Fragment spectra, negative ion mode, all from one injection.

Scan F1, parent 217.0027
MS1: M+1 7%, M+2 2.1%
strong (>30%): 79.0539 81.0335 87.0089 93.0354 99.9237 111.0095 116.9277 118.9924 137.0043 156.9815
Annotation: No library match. Formula: undetermined. Losses from the precursor: C2H4O2 to 156.9815. Elutes at 2.8 min.

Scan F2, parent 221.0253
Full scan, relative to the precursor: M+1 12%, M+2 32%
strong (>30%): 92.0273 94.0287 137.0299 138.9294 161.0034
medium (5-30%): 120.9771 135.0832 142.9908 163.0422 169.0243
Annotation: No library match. Formula: undetermined. Losses from the precursor: C2H4O2 to 161.0034. Elutes at 2.8 min.

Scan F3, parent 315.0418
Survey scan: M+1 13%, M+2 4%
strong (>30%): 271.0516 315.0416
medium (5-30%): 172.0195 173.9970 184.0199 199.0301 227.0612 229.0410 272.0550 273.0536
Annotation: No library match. Formula: undetermined. Losses from the precursor: CO2 to 271.0516, C3H2O3 to 229.0410. Elutes at 2.8 min.

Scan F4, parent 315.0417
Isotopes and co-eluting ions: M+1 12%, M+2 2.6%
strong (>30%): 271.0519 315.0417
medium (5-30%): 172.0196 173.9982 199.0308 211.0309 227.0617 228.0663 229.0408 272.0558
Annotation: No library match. Candidate ion formulas, none certain: C10H11N4O6S- 0.65. If right, neutral C10H12N4O6S, [M-H]-. Under C10H11N4O6S-: peaks explained: 271.0519 C9H11N4O4S-, 229.0408 C7H9N4O3S-, 227.0617 C8H11N4O2S-, 173.9982 C4H4N3O3S-, 172.0196 C5H6N3O2S-. Losses from the precursor: CO2 to 271.0519, C3H2O3 to 229.0408. Elutes at 2.8 min.

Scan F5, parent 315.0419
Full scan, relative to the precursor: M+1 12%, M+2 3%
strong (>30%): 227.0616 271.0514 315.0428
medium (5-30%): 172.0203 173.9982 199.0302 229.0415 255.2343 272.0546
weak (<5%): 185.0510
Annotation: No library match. Candidate ion formulas, none certain: C10H11N4O6S- 0.63. If right, neutral C10H12N4O6S, [M-H]-. Under C10H11N4O6S-: fragments: 271.0514 C9H11N4O4S-, 227.0616 C8H11N4O2S-, 185.0510 C6H9N4OS-, 173.9982 C4H4N3O3S-. Losses from the precursor: CO2 to 271.0514, C3H2O3 to 229.0415. Elutes at 2.8 min.

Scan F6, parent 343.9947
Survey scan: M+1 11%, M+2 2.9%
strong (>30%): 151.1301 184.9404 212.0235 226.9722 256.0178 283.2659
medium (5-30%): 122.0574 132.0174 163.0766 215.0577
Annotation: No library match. Formula: undetermined. Elutes at 2.8 min.

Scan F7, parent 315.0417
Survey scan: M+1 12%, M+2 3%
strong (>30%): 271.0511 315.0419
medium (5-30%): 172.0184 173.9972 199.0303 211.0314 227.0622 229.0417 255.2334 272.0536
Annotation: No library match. Candidate ion formulas, none certain: C10H11N4O6S- 0.73. If right, neutral C10H12N4O6S, [M-H]-. Under C10H11N4O6S-: fragments: 271.0511 C9H11N4O4S-, 227.0622 C8H11N4O2S-, 199.0303 C6H7N4O2S-, 173.9972 C4H4N3O3S-, 172.0184 C5H6N3O2S-. Losses from the precursor: CO2 to 271.0511, C3H2O3 to 229.0417. Elutes at 2.8 min.

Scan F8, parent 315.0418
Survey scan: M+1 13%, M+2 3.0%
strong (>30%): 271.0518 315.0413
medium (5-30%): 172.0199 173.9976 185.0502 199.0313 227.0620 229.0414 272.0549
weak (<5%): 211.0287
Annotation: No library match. Candidate ion formulas, none certain: C10H11N4O6S- 0.70. If right, neutral C10H12N4O6S, [M-H]-. Under C10H11N4O6S-: fragment formulas: 271.0518 C9H11N4O4S-, 229.0414 C7H9N4O3S-, 227.0620 C8H11N4O2S-, 185.0502 C6H9N4OS-, 173.9976 C4H4N3O3S-. Losses from the precursor: CO2 to 271.0518, C3H2O3 to 229.0414. Elutes at 2.7 min.

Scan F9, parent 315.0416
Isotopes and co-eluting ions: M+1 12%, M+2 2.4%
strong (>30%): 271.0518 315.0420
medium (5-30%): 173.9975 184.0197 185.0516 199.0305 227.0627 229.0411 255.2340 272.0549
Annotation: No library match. Candidate ion formulas, none certain: C10H11N4O6S- 0.64. If right, neutral C10H12N4O6S, [M-H]-. Under C10H11N4O6S-: peaks explained: 271.0518 C9H11N4O4S-, 229.0411 C7H9N4O3S-, 227.0627 C8H11N4O2S-, 199.0305 C6H7N4O2S-, 184.0197 C6H6N3O2S-, 173.9975 C4H4N3O3S-. Losses from the precursor: CO2 to 271.0518, C3H2O3 to 229.0411. Elutes at 2.7 min.

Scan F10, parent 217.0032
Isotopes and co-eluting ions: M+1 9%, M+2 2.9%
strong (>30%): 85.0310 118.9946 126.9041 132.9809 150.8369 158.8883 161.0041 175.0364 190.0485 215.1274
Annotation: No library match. Formula: undetermined. Elutes at 2.8 min.

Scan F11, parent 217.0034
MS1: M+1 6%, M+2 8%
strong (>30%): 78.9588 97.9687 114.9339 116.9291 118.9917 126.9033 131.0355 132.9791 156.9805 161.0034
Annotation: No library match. Formula: undetermined. Losses from the precursor: C2H4O2 to 156.9805. Elutes at 2.8 min.

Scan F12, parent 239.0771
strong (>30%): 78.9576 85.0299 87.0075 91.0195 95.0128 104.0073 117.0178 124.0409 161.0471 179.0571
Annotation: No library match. Formula: undetermined. Elutes at 2.7 min.

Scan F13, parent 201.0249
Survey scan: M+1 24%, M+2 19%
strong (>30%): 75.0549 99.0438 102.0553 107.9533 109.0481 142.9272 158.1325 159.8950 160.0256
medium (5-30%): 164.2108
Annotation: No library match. Formula: undetermined. Elutes at 2.7 min.

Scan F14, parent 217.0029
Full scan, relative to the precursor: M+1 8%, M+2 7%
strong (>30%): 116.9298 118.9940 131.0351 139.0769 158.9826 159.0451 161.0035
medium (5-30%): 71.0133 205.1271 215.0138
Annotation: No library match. Formula: undetermined. Elutes at 2.7 min.

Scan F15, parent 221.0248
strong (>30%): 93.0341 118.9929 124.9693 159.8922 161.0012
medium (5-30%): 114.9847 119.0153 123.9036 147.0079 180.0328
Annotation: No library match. Candidate ion formulas, none certain: C6H9N2O5S- 0.13. Losses from the precursor: C2H4O2 to 161.0012. Elutes at 2.8 min.
